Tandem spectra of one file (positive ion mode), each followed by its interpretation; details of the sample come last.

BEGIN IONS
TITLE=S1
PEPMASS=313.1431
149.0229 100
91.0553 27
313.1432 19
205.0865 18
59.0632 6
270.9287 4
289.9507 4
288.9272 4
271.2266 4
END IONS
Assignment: Ion formula probably C19H21O4+. This spectrum alone may not be enough to confirm it. (p = 0.68). Eluted at 789 s.
Possible structures for C19H20O4 [M+H]+ (probability): 0.56 Benzyl butyl phthalate, CCCCOC(=O)c1ccccc1C(=O)OCc1ccccc1; 0.44 something else
Peaks: 313.1432 = C19H21O4+ precursor; 205.0865 = C12H13O3+; 149.0229 = C8H5O3+

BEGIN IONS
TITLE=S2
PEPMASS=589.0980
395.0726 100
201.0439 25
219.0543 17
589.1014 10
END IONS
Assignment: Tentative formulas, best first: C14H31NaO21P+ (90% of fragment height). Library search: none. Eluted at 767 s.

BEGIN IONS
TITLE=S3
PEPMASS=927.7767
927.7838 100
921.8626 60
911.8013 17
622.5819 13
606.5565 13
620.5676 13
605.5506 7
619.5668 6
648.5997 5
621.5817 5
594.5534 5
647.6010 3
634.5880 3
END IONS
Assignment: Ion formula C57H108KO6+; adduct and structure open. This ion alone may not settle the call. Eluted at 661 s.

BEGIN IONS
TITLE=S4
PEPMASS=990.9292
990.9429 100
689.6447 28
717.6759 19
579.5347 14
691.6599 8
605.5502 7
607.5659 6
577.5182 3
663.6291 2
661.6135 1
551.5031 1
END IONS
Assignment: Ion formula probably C63H122NO6+. Eluted at 703 s.

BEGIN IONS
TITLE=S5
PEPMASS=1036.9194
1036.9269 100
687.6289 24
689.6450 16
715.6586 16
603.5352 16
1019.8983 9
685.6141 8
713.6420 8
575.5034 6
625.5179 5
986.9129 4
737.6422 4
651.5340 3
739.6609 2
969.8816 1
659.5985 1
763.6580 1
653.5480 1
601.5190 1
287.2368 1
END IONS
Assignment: Ion formula probably C67H120NO6+. Eluted at 674 s.

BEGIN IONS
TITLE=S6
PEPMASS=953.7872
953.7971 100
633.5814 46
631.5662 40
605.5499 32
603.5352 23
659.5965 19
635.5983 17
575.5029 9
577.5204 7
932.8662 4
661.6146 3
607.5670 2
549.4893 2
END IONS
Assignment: Ion formula probably C59H110KO6+. Eluted at 661 s.
Peaks: 953.7971 = C59H110KO6+ precursor; 661.6146 = C43H81O4+; 659.5965 = C43H79O4+; 635.5983 = C41H79O4+; 633.5814 = C41H77O4+; 631.5662 = C41H75O4+; 607.5670 = C39H75O4+; 605.5499 = C39H73O4+; 603.5352 = C39H71O4+; 577.5204 = C37H69O4+; 575.5029 = C37H67O4+; 549.4893 = C35H65O4+

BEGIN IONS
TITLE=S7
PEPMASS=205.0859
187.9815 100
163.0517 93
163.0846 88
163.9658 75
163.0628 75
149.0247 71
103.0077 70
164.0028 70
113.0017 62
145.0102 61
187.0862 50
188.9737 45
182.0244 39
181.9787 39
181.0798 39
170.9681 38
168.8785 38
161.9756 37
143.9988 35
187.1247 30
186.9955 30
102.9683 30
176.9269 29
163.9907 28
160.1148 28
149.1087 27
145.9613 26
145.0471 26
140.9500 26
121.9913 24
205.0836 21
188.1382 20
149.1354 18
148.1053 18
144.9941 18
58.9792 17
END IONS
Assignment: Ion formula probably C12H13O3+. This spectrum alone may not be enough to confirm it. Some main peaks are unassigned, so the spectrum may be mixed. Eluted at 828 s.

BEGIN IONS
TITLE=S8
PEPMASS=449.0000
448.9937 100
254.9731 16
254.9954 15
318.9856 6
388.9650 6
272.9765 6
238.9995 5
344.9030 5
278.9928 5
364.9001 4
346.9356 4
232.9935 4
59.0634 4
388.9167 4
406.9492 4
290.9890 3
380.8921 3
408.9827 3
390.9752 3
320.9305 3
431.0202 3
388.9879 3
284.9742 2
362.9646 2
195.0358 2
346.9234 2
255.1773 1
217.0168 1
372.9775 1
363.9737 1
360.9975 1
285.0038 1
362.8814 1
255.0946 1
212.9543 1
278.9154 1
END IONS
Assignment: Likely inorganic or metal-containing ion. (p = 0.65). Eluted at 763 s.

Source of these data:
Organism or sample type: Rattus norvegicus
Preparation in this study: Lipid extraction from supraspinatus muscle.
Sample: time: 60 days after surgery; health: rotator cuff tear; setting: right shoulder; material: supraspinatus muscle
Study: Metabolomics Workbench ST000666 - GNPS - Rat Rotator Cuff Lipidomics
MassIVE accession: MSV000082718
